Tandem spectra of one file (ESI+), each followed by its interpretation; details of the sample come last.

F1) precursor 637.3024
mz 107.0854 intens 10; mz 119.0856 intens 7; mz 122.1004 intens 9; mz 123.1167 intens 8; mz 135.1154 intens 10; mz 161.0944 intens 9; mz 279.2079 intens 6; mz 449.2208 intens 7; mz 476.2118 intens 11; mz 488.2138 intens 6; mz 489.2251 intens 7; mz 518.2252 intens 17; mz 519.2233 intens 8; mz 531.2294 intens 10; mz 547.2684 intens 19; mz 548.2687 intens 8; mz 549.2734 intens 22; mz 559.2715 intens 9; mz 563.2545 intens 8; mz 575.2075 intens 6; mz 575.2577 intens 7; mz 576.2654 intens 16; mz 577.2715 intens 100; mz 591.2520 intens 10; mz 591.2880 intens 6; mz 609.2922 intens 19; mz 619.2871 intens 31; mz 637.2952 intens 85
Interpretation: Precursor loses H2O to 619.2871. Small ions: 135.1154 C10H15+, 123.1167 C9H15+, 119.0856 C9H11+, 107.0854 C8H11+. No confident formula. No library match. Elutes at 896 s.

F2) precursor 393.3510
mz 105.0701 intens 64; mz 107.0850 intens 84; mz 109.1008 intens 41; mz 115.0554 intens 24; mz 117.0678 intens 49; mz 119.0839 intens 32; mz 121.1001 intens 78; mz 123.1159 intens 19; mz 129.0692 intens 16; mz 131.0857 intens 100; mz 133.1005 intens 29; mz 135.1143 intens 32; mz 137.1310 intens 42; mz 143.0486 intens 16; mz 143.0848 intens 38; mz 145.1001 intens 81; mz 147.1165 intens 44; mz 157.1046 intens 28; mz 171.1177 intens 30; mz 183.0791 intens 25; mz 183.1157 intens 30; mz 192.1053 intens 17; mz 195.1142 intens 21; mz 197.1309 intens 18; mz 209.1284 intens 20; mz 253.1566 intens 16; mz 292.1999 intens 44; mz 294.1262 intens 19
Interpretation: Fragment formulas: 147.1165 C11H15+, 145.1001 C11H13+, 137.1310 C10H17+, 131.0857 C10H11+, 107.0850 C8H11+, 105.0701 C8H9+. Ion formula probably C29H45+. Elutes at 882 s.

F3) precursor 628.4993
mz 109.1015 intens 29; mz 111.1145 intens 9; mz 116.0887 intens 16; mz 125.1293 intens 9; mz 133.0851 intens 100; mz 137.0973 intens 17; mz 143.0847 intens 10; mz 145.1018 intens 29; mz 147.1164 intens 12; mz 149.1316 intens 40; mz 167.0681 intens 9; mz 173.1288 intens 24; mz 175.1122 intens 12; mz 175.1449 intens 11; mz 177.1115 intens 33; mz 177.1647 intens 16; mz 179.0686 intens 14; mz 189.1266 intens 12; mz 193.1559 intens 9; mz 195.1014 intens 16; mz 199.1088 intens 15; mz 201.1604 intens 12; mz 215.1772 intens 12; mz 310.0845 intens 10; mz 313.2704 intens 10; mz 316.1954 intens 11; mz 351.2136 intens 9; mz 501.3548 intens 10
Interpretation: Assigned ions: 177.1115 C8H17O4+, 149.1316 C11H17+. Ion C32H70NO10+, likely [M+NH4]+ of C32H66O10; structure open. Elutes at 885 s.
Structure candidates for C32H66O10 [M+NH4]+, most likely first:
  CCCCCCCCCCCCCCOCCOCCOCCOCCOCCOCCOCCOCCOCCO: 38%
  CCCCCCCCOCCOCCOCCOCCOCCOCCOCCOCCOCCOCCCCCC: 5%
  CCCCCCCOCCOCCOCCOCCOCCOCCOCCOCCOCCOCCCCCCC: 4%
  other: 53%

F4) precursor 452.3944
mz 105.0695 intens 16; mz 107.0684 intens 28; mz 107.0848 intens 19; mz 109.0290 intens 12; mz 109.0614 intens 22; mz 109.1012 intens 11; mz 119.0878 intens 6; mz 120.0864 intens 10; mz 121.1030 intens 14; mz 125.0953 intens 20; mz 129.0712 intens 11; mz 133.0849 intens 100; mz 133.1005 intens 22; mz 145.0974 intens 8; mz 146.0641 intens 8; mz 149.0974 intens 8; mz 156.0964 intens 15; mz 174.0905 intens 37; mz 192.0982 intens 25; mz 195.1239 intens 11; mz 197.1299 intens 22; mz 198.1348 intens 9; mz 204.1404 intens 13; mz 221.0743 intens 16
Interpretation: Small ions: 109.1012 C8H13+, 109.0290 C6H5O2+, 107.0848 C8H11+, 105.0695 C8H9+. No confident formula. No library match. Elutes at 891 s.

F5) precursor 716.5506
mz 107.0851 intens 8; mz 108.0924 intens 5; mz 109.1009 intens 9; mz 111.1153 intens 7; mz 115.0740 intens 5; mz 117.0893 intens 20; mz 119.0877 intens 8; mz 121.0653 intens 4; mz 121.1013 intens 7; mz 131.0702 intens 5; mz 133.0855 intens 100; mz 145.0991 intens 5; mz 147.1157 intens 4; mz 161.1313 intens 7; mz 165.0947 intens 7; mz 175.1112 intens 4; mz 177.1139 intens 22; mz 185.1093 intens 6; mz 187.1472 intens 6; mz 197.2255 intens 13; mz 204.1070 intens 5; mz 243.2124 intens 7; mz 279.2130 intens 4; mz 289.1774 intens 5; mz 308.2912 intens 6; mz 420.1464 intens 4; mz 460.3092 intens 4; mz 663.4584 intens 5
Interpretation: Fragment formulas: 197.2255 C14H29+, 109.1009 C8H13+. Ion formula probably C36H78NO12+. Elutes at 879 s.

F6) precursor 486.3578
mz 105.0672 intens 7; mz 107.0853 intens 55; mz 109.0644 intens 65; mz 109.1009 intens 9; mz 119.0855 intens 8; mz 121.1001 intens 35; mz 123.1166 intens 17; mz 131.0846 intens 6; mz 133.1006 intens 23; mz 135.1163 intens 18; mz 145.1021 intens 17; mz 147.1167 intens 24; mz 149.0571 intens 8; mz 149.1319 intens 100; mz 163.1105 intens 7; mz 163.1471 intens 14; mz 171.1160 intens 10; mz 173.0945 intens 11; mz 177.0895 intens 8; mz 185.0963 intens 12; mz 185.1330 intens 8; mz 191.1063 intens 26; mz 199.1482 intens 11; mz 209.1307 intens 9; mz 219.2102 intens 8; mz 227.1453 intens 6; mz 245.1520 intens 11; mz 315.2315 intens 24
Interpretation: Fragments: 149.1319 C11H17+, 109.0644 C7H9O+, 107.0853 C8H11+. Ion formula probably C30H48NO4+. Elutes at 907 s.

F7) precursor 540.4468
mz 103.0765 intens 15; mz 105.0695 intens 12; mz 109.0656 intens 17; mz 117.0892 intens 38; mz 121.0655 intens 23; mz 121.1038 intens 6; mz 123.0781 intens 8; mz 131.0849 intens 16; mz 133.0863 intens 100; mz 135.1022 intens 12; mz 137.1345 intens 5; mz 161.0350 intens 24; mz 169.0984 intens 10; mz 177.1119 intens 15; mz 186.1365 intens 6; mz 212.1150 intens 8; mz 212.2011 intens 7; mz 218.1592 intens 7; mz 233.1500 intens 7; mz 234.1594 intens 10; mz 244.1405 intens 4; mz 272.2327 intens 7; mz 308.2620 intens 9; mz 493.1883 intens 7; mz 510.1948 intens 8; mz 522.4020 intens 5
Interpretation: Fragments: 212.2011 C13H26NO+, 131.0849 C10H11+, 105.0695 C8H9+. Ion C28H62NO8+, likely [M+NH4]+ of C28H58O8; structure open. Likely class: Organooxygen compounds. Elutes at 888 s.
Structure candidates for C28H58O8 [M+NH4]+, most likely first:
  CCCCCCCCCCCCCCOCCOCCOCCOCCOCCOCCOCCO: 38%
  CCCCCCCCCCCCOCCOCCOCCOCCOCCOCCOCCOCC: 6%
  CCCCCCCCCCCCOCC(C)OCC(C)OCCOCCOCCOCCOCCO: 5%
  other: 51%

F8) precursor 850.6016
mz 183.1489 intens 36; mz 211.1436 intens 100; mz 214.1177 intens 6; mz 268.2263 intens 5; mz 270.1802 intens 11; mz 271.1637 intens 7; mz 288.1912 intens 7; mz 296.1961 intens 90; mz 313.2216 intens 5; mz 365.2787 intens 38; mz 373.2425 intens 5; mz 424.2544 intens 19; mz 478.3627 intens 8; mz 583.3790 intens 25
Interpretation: Assigned ions: 365.2787 C21H37N2O3+, 296.1961 C15H26N3O3+, 211.1436 C11H19N2O2+, 183.1489 C10H19N2O+. Tentatively Halovir J, CCCCCCCCCCCC(=O)NC(C)(C)C(=O)N1CCCC1C(=O)NC(CC(C)C)C(=O)NC(C)(C)C(=O)NC(CCC(N)=O)C(=O)NC(COC(C)=O)CC(C)C or a related isomer (C44H79N7O9, [M+H]+). Likely class: Polypeptides. Elutes at 892 s.
Structure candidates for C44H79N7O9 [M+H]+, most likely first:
  Halovir J, CCCCCCCCCCCC(=O)NC(C)(C)C(=O)N1CCCC1C(=O)NC(CC(C)C)C(=O)NC(C)(C)C(=O)NC(CCC(N)=O)C(=O)NC(COC(C)=O)CC(C)C: 12%
  other: 88%

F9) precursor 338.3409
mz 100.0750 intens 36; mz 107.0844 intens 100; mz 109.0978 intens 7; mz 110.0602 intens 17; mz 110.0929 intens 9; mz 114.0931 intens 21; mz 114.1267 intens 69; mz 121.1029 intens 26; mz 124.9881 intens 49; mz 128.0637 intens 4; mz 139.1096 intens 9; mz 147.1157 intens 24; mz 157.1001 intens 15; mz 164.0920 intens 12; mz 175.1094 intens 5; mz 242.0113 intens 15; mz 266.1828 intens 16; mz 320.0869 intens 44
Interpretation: Small ions: 114.1267 C7H16N+, 110.0602 C6H8NO+, 107.0844 C8H11+. No confident formula. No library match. Elutes at 912 s.

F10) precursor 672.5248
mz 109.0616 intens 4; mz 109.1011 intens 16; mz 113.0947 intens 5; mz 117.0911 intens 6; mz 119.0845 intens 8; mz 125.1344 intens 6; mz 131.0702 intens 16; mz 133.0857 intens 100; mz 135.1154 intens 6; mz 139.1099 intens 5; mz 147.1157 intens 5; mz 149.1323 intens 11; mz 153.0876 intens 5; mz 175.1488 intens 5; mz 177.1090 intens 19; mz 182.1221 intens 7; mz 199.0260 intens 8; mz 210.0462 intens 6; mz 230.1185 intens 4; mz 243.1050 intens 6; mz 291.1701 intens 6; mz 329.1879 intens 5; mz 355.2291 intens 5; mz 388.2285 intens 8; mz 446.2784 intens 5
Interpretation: Fragments: 149.1323 C11H17+, 131.0702 C6H11O3+, 119.0845 C9H11+, 109.1011 C8H13+. Ion formula probably C34H74NO11+. Elutes at 881 s.
Structure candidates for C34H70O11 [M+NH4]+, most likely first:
  CCCCCCCCCCCCCCOCCOCCOCCOCCOCCOCCOCCOCCOCCOCCO: 19%
  CCCCCCCCOCCOCCOCCOCCOCCOCCOCCOCCOCCOCCOCCCCCC: 8%
  CCCCCCCOCCOCCOCCOCCOCCOCCOCCOCCOCCOCCOCCCCCCC: 3%
  other: 70%

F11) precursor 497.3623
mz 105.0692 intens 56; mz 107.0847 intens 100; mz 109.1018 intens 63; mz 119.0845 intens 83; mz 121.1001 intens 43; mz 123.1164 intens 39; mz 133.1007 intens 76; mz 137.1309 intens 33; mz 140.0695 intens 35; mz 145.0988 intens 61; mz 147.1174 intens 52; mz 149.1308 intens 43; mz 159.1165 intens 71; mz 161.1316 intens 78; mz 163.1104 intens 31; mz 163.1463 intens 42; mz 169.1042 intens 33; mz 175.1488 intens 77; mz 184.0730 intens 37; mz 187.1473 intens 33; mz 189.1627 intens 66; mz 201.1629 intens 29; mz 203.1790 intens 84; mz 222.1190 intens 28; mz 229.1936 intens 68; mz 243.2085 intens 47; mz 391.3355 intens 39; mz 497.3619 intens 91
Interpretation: Small ions: 161.1316 C12H17+, 159.1165 C12H15+, 119.0845 C9H11+, 107.0847 C8H11+, 105.0692 C8H9+. No confident formula. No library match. Elutes at 899 s.

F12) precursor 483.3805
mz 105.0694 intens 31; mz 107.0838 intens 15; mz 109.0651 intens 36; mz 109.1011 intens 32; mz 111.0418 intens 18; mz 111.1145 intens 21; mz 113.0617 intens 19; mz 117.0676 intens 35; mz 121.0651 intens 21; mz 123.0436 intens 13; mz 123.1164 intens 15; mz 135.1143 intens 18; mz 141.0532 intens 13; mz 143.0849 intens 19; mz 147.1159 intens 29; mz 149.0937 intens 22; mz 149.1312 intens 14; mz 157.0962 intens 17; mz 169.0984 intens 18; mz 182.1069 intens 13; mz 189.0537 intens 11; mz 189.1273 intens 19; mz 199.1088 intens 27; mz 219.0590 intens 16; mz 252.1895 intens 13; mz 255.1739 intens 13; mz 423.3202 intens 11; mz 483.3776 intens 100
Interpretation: Ion formula probably C30H52NaO3+. A better scan would help confirm this. Elutes at 917 s.
Structure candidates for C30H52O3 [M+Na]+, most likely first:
  Panaxadiol, CC1(C)CCCC(C)(C2CCC3(C)C2C(O)CC2C4(C)CCC(O)C(C)(C)C4CCC23C)O1: 24%
  other: 76%

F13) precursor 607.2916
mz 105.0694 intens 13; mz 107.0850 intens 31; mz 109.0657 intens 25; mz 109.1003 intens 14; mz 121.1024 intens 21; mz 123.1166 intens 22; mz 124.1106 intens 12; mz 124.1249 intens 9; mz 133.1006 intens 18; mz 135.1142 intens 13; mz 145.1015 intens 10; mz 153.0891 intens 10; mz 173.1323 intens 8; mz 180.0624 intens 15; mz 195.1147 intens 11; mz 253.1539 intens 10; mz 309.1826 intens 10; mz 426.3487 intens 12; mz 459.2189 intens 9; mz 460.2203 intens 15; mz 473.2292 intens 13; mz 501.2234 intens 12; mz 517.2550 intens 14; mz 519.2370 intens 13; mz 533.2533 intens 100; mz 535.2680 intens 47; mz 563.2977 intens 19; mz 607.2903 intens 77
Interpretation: Precursor loses CO2 to 563.2977. Small ions: 145.1015 C11H13+, 123.1166 C9H15+, 109.1003 C8H13+, 107.0850 C8H11+, 105.0694 C8H9+. No confident formula. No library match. Elutes at 911 s.

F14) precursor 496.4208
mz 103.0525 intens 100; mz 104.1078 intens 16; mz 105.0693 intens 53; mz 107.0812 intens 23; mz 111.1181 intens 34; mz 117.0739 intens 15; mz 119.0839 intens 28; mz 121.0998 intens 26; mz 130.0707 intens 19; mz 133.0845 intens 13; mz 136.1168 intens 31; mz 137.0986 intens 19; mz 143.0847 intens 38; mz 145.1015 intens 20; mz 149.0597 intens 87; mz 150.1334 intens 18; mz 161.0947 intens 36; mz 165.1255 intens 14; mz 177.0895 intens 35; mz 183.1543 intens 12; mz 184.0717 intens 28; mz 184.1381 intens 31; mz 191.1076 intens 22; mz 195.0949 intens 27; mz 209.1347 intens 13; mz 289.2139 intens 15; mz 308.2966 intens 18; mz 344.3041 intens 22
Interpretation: Small ions: 145.1015 C11H13+, 143.0847 C11H11+, 107.0812 C3H11N2O2+, 105.0693 C8H9+. No confident formula. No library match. Elutes at 892 s.

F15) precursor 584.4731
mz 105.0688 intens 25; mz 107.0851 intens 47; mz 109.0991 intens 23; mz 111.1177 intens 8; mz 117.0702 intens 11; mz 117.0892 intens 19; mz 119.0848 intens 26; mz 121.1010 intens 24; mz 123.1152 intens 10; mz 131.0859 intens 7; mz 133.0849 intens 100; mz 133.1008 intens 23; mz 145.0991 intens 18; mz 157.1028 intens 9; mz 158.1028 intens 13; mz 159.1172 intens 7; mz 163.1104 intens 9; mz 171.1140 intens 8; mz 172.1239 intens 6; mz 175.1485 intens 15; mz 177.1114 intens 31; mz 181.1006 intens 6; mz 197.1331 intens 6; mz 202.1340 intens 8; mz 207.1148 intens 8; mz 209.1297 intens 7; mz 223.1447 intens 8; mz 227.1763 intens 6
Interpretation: Ion C30H66NO9+, likely [M+NH4]+ of C30H62O9; structure open. A better scan would help confirm this. Elutes at 886 s.
Structure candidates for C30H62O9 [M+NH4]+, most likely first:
  CCCCCCCCCCCCCCOCCOCCOCCOCCOCCOCCOCCOCCO: 29%
  CCCCCCCCOCCOCCOCCOCCOCCOCCOCCOCCOCCCCCC: 3%
  other: 68%

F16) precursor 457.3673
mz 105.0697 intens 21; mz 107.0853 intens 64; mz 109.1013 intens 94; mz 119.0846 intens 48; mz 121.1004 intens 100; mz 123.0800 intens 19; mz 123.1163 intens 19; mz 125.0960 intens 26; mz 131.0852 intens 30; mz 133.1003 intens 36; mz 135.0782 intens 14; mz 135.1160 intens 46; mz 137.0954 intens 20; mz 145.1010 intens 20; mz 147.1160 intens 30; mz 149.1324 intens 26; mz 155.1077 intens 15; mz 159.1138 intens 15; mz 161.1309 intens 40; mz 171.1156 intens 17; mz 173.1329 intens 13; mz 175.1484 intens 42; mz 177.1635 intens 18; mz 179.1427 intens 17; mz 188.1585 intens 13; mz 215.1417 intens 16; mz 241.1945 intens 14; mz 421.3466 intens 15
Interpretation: Peaks explained: 135.1160 C10H15+, 119.0846 C9H11+, 109.1013 C8H13+, 107.0853 C8H11+. Ion C30H49O3+, likely [M+H]+ of C30H48O3; structure open. Elutes at 878 s.

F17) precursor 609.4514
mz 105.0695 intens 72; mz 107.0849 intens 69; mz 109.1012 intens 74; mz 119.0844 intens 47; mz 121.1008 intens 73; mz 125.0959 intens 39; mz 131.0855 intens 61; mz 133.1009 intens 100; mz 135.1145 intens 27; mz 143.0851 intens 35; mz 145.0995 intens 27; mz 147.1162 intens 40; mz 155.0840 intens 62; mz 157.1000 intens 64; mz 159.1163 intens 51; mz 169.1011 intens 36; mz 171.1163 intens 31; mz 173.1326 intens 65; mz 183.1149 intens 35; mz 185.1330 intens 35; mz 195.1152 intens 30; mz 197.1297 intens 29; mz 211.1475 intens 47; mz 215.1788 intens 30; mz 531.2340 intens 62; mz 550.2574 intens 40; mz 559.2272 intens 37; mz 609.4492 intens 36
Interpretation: Small ions: 173.1326 C13H17+, 157.1000 C12H13+, 109.1012 C8H13+, 107.0849 C8H11+, 105.0695 C8H9+. Tentative formulas, best first: C39H61O5+, score 0.45. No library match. Elutes at 883 s.

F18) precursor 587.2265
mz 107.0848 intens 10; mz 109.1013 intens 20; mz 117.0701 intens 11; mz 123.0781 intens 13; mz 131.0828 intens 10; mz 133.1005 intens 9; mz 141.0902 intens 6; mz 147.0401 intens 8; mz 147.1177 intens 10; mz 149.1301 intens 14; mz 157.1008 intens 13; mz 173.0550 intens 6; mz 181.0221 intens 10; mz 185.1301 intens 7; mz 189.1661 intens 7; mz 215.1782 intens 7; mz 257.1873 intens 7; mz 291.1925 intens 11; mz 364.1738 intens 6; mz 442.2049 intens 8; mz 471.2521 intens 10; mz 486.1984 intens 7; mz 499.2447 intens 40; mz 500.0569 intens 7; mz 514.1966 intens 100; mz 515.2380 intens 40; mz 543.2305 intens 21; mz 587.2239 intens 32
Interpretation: Small ions: 173.0550 C6H9N2O4+, 157.1008 C12H13+, 117.0701 C9H9+, 109.1013 C8H13+, 107.0848 C8H11+. No confident formula. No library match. Elutes at 915 s.

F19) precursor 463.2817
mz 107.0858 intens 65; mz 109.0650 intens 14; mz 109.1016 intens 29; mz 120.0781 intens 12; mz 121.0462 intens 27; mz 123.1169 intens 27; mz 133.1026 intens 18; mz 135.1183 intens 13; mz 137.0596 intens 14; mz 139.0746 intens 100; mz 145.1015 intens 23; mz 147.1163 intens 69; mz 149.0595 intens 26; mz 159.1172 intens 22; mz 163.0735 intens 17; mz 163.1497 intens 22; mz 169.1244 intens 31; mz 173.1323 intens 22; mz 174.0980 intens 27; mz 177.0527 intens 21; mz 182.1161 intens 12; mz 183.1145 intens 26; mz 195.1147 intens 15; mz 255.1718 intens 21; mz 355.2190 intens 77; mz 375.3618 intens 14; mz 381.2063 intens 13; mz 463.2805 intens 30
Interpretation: Ion formula probably C28H40NaO4+. This ion alone may not settle the call. Elutes at 910 s.

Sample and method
Sample origin: Oldenlandia diffusa
Mass spectrometer: 6545 Q-TOF LC/MS
Preparation in this study: 50% ethanol extract; LC-Q-TOF (Agilent 6545), positive ion mode, data-dependent acquisition.
Sample: extract: 50% ethanol; material: herbal medicine (traditional Chinese medicine) extract
Data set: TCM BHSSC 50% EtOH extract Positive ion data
Tags: TCM, 50% EtOH extract
